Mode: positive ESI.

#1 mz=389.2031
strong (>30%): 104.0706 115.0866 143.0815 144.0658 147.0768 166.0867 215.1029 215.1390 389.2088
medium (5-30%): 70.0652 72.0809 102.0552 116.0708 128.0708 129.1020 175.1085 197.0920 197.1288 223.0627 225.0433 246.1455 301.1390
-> Ion C16H29N4O7+, likely [M+H]+ of C16H28N4O7; structure open. Confidence 0.84. RT 6.9 min.
Peak assignments: 301.1390 = C13H21N2O6+ | 246.1455 = C10H20N3O4+ | 215.1390 = C10H19N2O3+ | 215.1029 = C9H15N2O4+ | 197.1288 = C10H17N2O2+ | 197.0920 = C9H13N2O3+ | 175.1085 = C7H15N2O3+ | 166.0867 = C9H12NO2+ | 147.0768 = C5H11N2O3+ | 144.0658 = C6H10NO3+ | 143.0815 = C6H11N2O2+ | 129.1020 = C6H13N2O+ | 128.0708 = C6H10NO2+ | 116.0708 = C5H10NO2+ | 115.0866 = C5H11N2O+ | 104.0706 = C4H10NO2+ | 102.0552 = C4H8NO2+ | 72.0809 = C4H10N+ | 70.0652 = C4H8N+

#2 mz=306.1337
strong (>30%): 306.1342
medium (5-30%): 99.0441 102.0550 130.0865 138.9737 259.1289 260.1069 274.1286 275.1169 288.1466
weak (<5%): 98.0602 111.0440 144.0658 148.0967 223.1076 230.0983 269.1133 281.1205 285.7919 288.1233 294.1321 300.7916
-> Best ion formula, uncertain: C16H20NO5+. This spectrum alone may not be enough to confirm it. RT 6.8 min.

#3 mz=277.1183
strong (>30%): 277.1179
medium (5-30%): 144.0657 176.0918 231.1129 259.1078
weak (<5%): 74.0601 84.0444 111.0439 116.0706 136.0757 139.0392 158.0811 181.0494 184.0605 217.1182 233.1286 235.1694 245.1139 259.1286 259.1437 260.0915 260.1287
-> Ion C14H17N2O4+, likely [M+H]+ of C14H16N2O4; structure open. Confidence 0.73. RT 6.9 min.
Peak assignments: 277.1179 = C14H17N2O4+ precursor | 260.0915 = C14H14NO4+ | 259.1078 = C14H15N2O3+ | 233.1286 = C13H17N2O2+ | 231.1129 = C13H15N2O2+ | 184.0605 = C8H10NO4+ | 181.0494 = C9H9O4+ | 158.0811 = C7H12NO3+ | 144.0657 = C6H10NO3+ | 139.0392 = C7H7O3+ | 136.0757 = C8H10NO+ | 116.0706 = C5H10NO2+ | 111.0439 = C6H7O2+ | 84.0444 = C4H6NO+ | 74.0601 = C3H8NO+

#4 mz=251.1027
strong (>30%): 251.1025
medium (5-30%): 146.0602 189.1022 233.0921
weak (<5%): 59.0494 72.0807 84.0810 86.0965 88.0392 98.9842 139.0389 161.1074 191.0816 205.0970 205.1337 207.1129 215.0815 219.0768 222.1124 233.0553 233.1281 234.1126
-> Ion formula C12H15N2O4+; adduct and structure open. A better scan would help confirm this. Confidence 0.96. RT 6.8 min.
Peak assignments: 251.1025 = C12H15N2O4+ precursor | 233.0921 = C12H13N2O3+ | 219.0768 = C11H11N2O3+ | 215.0815 = C12H11N2O2+ | 207.1129 = C11H15N2O2+ | 205.0970 = C11H13N2O2+ | 191.0816 = C10H11N2O2+ | 189.1022 = C11H13N2O+ | 161.1074 = C10H13N2+ | 146.0602 = C9H8NO+ | 139.0389 = C7H7O3+ | 88.0392 = C3H6NO2+ | 84.0810 = C5H10N+ | 72.0807 = C4H10N+ | 59.0494 = C3H7O+

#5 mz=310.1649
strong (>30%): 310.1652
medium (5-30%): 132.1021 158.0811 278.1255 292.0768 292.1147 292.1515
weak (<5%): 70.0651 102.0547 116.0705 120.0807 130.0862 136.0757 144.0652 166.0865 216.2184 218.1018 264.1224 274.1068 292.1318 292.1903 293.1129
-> Best ion formula, uncertain: C16H24NO5+. This ion alone may not settle the call. RT 6.9 min.

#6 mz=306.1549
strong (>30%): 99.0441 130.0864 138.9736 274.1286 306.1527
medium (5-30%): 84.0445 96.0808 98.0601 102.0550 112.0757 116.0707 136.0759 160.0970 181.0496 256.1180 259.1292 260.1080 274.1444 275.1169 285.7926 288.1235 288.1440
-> Ion C13H24NO7+, likely [M+H]+ of C13H23NO7; structure open. Confidence 0.75. RT 6.8 min.
Peak assignments: 306.1527 = C13H24NO7+ precursor | 288.1440 = C13H22NO6+ | 274.1286 = C12H20NO6+ | 256.1180 = C12H18NO5+ | 160.0970 = C7H14NO3+ | 136.0759 = C8H10NO+ | 130.0864 = C6H12NO2+ | 116.0707 = C5H10NO2+ | 112.0757 = C6H10NO+ | 102.0550 = C4H8NO2+ | 99.0441 = C5H7O2+ | 98.0601 = C5H8NO+ | 96.0808 = C6H10N+ | 84.0445 = C4H6NO+

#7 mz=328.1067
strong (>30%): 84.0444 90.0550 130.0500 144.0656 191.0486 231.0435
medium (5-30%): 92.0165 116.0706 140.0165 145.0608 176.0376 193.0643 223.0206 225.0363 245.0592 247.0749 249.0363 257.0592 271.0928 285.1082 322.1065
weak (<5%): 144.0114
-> Candidate ion formulas, none certain: C12H18N5O4S+, score 0.15. Small ions: 145.0608 C5H9N2O3+, 144.0656 C6H10NO3+, 130.0500 C5H8NO3+, 116.0706 C5H10NO2+, 90.0550 C3H8NO2+, 84.0444 C4H6NO+. Possible markers: 84.0444 (glutamate or glutamine fragment). RT 6.9 min.

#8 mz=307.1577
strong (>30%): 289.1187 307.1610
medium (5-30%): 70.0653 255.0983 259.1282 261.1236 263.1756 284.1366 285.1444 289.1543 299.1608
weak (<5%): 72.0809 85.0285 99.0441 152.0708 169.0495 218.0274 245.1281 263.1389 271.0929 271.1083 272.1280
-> Best ion formula, uncertain: C13H24NO7+. What was isolated is the M+1 isotope of that ion. RT 6.8 min.

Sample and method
Source given for the study: environmental samples
This injection: extract: PPL solid-phase extraction; material: algae extract 45% in marine DOM; method: laboratory 24
Project: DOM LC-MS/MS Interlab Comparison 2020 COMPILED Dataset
